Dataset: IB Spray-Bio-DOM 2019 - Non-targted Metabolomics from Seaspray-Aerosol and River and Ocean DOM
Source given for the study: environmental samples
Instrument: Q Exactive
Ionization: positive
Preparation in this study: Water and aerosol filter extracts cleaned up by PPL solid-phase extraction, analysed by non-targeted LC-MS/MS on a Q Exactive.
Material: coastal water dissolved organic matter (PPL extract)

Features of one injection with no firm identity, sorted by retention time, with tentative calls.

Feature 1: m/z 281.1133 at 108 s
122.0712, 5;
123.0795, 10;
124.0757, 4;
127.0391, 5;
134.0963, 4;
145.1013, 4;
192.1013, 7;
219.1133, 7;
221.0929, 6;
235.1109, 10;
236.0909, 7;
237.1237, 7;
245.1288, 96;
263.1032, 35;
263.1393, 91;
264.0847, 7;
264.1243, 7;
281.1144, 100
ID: Tentative composition C13H17N2O5+. This spectrum alone may not be enough to confirm it.

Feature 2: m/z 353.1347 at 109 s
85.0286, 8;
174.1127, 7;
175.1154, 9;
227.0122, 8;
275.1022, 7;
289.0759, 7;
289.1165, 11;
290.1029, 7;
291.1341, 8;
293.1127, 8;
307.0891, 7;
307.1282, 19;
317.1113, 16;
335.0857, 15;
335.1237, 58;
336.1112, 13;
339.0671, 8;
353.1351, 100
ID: Tentative composition C16H21N2O7+.
Peak formulas, by exact mass: 353.1351 C16H21N2O7+ precursor | 335.1237 C16H19N2O6+ | 307.1282 C15H19N2O5+ | 293.1127 C14H17N2O5+ | 291.1341 C15H19N2O4+ | 290.1029 C15H16NO5+ | 289.1165 C12H19NO7+• | 275.1022 C14H15N2O4+ | 174.1127 C8H16NO3+ | 85.0286 C4H5O2+

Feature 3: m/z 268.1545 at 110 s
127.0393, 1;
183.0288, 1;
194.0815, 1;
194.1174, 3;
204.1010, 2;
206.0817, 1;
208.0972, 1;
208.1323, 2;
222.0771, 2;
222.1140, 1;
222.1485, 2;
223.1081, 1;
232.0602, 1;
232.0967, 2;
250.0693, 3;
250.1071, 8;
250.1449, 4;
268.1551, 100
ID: The ion is C14H22NO4+.

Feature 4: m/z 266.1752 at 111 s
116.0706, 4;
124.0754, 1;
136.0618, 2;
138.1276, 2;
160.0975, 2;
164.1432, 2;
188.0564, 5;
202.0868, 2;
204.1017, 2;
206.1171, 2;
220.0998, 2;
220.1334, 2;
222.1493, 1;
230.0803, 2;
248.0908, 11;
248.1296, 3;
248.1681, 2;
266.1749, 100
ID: Tentative composition C15H24NO3+.

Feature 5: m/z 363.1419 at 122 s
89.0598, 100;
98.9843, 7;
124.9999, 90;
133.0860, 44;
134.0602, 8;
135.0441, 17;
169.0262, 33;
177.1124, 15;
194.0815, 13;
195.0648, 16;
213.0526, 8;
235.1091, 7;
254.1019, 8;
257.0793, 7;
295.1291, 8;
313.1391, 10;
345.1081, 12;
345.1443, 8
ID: Tentatively hexaethylene glycol monophosphate, O=P(O)(O)OCCOCCOCCOCCOCCOCCO (C12H27O10P, [M+H]+). Likely class: Organic phosphoric acids and derivatives.
Candidates for C12H27O10P [M+H]+, with the chance of each: hexaethylene glycol monophosphate, O=P(O)(O)OCCOCCOCCOCCOCCOCCO 0.61 | bis[2-[2-(2-hydroxyethoxy)ethoxy]ethyl] hydrogen phosphate, O=P(O)(OCCOCCOCCO)OCCOCCOCCO 0.11 | not listed 0.28
Peak formulas, by exact mass: 257.0793 C8H18O7P+ | 235.1091 C10H20O4P+ | 213.0526 C6H14O6P+ | 195.0648 C10H11O4+ | 177.1124 C8H17O4+ | 169.0262 C4H10O5P+ | 135.0441 C8H7O2+ | 133.0860 C6H13O3+ | 124.9999 C2H6O4P+ | 98.9843 H4O4P+ | 89.0598 C4H9O2+

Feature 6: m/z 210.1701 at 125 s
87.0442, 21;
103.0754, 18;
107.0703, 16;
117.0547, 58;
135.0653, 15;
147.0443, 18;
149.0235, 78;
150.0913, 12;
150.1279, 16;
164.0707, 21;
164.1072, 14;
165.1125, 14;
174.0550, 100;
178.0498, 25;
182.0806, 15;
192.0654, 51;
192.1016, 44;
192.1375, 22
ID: The ion is C9H24NO4+. A better scan would help confirm this.

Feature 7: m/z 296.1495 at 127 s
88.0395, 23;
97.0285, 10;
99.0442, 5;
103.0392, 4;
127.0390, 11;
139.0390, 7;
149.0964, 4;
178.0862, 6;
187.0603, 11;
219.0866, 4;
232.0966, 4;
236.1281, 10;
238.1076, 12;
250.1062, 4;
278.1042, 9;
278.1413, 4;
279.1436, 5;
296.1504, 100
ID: Likely formula C15H21NO5 ([M+H]+, ion C15H22NO5+).
Peak formulas, by exact mass: 296.1504 C15H22NO5+ precursor | 238.1076 C12H16NO4+ | 236.1281 C13H18NO3+ | 232.0966 C13H14NO3+ | 187.0603 C8H11O5+ | 178.0862 C10H12NO2+ | 149.0964 C10H13O+ | 139.0390 C7H7O3+ | 127.0390 C6H7O3+ | 103.0392 C4H7O3+ | 99.0442 C5H7O2+ | 97.0285 C5H5O2+ | 88.0395 C3H6NO2+

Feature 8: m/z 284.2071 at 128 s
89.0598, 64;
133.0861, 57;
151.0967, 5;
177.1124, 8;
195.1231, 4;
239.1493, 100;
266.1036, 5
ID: Tentatively 3,6,9,12,15-Pentaoxaheptadecan-1-ol, CCOCCOCCOCCOCCOCCO (C12H26O6, [M+NH4]+).
Candidates for C12H26O6 [M+NH4]+, with the chance of each: 3,6,9,12,15-Pentaoxaheptadecan-1-ol, CCOCCOCCOCCOCCOCCO 0.54 | not listed 0.46
Peak formulas, by exact mass: 239.1493 C10H23O6+ | 195.1231 C8H19O5+ | 151.0967 C6H15O4+ | 133.0861 C6H13O3+ | 89.0598 C4H9O2+
